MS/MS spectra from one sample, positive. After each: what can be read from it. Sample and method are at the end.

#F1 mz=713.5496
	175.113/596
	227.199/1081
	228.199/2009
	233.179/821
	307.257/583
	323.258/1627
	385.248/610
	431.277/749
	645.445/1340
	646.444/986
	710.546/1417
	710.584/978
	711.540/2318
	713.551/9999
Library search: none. No confident formula. Elutes at 11.2 min.

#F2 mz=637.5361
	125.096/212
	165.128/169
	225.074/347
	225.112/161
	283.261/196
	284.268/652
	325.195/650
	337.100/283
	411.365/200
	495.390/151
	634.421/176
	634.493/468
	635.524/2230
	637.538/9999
Best ion formula, uncertain: C39H73O6+. A better scan would help confirm this. Elutes at 11.2 min.

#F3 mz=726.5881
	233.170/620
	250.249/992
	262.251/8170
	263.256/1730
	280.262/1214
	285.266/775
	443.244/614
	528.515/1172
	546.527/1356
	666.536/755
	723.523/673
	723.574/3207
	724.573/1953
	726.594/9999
Assigned ions: 528.515 C36H66NO+, 280.262 C18H34NO+, 262.251 C18H32N+. C42H80NO8+; most likely C42H79NO8 as [M+H]+. No structure assigned. Class: Sphingolipids. Elutes at 11.3 min.

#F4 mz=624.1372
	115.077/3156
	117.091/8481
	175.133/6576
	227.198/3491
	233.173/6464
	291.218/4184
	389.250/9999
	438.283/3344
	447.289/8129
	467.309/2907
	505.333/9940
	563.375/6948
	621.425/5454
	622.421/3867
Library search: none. No confident formula. By mass alone: 117.091 C6H13O2+. Elutes at 11.3 min.

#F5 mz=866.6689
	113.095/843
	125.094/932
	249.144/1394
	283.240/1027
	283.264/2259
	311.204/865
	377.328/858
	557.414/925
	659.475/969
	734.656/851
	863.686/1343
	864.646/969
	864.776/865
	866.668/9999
Best ion formula, uncertain: C48H93NNaO10+. This ion alone may not settle the call. Elutes at 11.3 min.

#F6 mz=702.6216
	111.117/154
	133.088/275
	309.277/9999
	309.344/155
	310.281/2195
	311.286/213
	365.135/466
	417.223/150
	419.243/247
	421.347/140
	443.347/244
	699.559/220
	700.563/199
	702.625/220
Best ion formula, uncertain: C41H84NO7+. Elutes at 11.3 min.

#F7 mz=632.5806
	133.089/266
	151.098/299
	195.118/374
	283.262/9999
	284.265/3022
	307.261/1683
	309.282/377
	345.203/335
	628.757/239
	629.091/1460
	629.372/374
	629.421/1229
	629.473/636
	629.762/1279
Best ion formula, uncertain: C37H78NO6+. Elutes at 11.3 min.
Possible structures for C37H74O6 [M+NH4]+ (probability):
- CCCCCCCCCCCCCCCC(=O)OCCOCCOCCOCCOCCCCCCCCCCCCC, p=0.49
- not listed, p=0.51

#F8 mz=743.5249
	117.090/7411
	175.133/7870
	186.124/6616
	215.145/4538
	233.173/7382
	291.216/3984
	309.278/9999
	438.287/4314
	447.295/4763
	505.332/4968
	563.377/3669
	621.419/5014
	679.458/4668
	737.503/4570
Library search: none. No confident formula. Elutes at 11.4 min.

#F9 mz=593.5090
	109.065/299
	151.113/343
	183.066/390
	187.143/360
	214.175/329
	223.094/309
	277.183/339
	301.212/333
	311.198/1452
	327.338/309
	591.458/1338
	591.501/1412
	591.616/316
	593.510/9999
Best ion formula, uncertain: C35H70NaO5+. This ion alone may not settle the call. Elutes at 11.4 min.

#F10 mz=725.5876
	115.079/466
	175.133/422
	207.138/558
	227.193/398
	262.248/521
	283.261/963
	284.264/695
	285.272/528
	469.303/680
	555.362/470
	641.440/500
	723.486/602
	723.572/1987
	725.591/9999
Best ion formula, uncertain: C41H82NaO8+. This ion alone may not settle the call. Elutes at 11.4 min.

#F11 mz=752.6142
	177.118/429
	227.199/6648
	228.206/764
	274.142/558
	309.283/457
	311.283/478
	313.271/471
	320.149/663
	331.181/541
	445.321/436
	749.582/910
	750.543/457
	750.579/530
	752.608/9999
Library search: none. No confident formula. Elutes at 11.4 min.

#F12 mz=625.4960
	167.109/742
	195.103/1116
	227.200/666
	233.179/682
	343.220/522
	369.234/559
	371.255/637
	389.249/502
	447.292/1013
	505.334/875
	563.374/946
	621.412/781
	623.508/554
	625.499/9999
Best ion formula, uncertain: C35H70NaO7+. This ion alone may not settle the call. Elutes at 11.4 min.

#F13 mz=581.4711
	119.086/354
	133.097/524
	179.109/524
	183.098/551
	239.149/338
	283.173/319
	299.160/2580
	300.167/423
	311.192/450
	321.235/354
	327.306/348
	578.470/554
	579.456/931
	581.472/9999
Best ion formula, uncertain: C33H66NaO6+. This ion alone may not settle the call. Elutes at 11.5 min.

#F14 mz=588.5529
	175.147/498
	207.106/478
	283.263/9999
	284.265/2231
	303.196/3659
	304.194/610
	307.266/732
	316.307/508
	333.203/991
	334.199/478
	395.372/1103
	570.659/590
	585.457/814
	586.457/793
C35H74NO5+; most likely C35H70O5 as [M+NH4]+. No structure assigned. A better scan would help confirm this. Elutes at 11.5 min.
Possible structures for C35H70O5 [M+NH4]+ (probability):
- 2-[2-(2-tridecoxyethoxy)ethoxy]ethyl hexadecanoate, CCCCCCCCCCCCCCCC(=O)OCCOCCOCCOCCCCCCCCCCCCC, p=0.42
- not listed, p=0.58

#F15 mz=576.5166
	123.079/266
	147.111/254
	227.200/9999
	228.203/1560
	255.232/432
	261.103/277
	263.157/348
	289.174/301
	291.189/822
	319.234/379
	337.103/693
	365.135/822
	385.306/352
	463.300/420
[M+NH4]+ of C33H66O6; a weak lead is 2-[2-[2-(2-tridecoxyethoxy)ethoxy]ethoxy]ethyl dodecanoate, CCCCCCCCCCCCCOCCOCCOCCOCCOC(=O)CCCCCCCCCCC or something close to it. Class: Fatty Acyls. A better scan would help confirm this. Elutes at 11.5 min.
Possible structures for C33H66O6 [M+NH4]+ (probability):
- 2-[2-[2-(2-tridecoxyethoxy)ethoxy]ethoxy]ethyl dodecanoate, CCCCCCCCCCCCCOCCOCCOCCOCCOC(=O)CCCCCCCCCCC, p=0.50
- not listed, p=0.50

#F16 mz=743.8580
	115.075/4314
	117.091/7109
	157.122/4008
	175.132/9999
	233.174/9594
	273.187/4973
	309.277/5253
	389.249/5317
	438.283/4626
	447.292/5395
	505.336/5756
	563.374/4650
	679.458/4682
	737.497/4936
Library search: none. No confident formula. By mass alone: 157.122 C9H17O2+, 117.091 C6H13O2+, 115.075 C6H11O2+. Elutes at 11.6 min.

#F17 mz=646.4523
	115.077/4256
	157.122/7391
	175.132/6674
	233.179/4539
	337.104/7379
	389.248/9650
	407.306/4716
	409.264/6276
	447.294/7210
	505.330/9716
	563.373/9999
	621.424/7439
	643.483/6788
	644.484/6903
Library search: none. No confident formula. By mass alone: 157.122 C9H17O2+. Elutes at 11.6 min.

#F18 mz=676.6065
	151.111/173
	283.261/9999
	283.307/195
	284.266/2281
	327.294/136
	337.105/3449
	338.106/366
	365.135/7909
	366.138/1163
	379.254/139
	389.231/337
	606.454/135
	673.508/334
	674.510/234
[M+NH4]+ of C39H78O7; probably CCCCCCCCCCCCCCCC(=O)OCCOCCOCCOCCOCCOCCCCCCCCCCCCC or a near isomer. Elutes at 11.6 min.

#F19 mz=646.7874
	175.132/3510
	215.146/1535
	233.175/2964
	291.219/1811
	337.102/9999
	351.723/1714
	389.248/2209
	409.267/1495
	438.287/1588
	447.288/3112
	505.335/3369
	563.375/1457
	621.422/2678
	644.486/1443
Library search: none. No confident formula. Elutes at 11.6 min.

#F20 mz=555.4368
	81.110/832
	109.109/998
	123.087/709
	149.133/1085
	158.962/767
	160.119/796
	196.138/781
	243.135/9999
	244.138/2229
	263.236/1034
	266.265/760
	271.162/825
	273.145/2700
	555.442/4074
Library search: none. No confident formula. By mass alone: 149.133 C11H17+. Elutes at 11.6 min.

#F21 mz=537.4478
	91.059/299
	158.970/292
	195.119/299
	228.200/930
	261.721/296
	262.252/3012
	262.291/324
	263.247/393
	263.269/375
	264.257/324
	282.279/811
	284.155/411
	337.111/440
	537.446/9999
Composition C31H62NaO5+; not identified further. This ion alone may not settle the call. Elutes at 11.6 min.

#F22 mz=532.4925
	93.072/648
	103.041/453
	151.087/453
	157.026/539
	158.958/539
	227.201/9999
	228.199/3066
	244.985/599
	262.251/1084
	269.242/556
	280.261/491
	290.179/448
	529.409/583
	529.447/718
C31H66NO5+; most likely C31H62O5 as [M+NH4]+. No structure assigned. A better scan would help confirm this. Elutes at 11.7 min.
Possible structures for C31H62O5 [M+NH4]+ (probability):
- 2-[2-(2-tridecoxyethoxy)ethoxy]ethyl dodecanoate, CCCCCCCCCCCCCOCCOCCOCCOC(=O)CCCCCCCCCCC, p=0.44
- not listed, p=0.56

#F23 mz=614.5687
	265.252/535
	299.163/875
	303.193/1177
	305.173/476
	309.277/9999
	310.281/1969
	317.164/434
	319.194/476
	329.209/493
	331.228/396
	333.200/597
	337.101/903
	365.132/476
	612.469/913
Best ion formula, uncertain: C37H76NO5+. A better scan would help confirm this. Elutes at 11.7 min.

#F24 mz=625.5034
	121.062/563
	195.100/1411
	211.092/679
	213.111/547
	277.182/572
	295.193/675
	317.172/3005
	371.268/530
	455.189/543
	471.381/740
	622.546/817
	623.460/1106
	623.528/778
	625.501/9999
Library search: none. No confident formula. Elutes at 11.7 min.

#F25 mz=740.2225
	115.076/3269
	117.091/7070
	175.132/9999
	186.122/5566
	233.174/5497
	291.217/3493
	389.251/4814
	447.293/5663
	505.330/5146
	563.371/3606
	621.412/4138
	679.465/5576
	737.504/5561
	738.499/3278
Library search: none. No confident formula. By mass alone: 117.091 C6H13O2+. Elutes at 11.7 min.

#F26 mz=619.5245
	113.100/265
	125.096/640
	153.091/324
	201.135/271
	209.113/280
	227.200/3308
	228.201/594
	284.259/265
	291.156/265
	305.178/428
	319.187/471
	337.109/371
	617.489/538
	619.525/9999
Best ion formula, uncertain: C37H72NaO5+. Elutes at 11.8 min.

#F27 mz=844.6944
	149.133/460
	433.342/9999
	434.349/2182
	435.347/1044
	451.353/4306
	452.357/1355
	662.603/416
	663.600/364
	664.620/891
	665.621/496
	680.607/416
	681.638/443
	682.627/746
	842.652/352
Best ion formula, uncertain: C58H92NaO2+. What was isolated is the M+1 isotope of that ion. Elutes at 11.8 min.

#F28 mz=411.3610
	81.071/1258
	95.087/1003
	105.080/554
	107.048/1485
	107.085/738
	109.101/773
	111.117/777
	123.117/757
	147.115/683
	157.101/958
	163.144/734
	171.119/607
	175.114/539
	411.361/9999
Assigned ions: 157.101 C12H13+, 107.048 C7H7O+, 81.071 C6H9+. Best ion formula, uncertain: C29H47O+. Elutes at 11.8 min.

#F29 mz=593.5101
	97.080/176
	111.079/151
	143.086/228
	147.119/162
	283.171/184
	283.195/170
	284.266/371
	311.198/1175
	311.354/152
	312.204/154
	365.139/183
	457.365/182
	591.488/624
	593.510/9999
Best ion formula, uncertain: C35H70NaO5+. This ion alone may not settle the call. Elutes at 11.8 min.

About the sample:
Organism: Homo sapiens
Instrument: maXis
Study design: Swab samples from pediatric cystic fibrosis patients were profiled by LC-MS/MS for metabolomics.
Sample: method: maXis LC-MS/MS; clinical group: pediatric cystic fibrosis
Data set: Pediatric CF samples
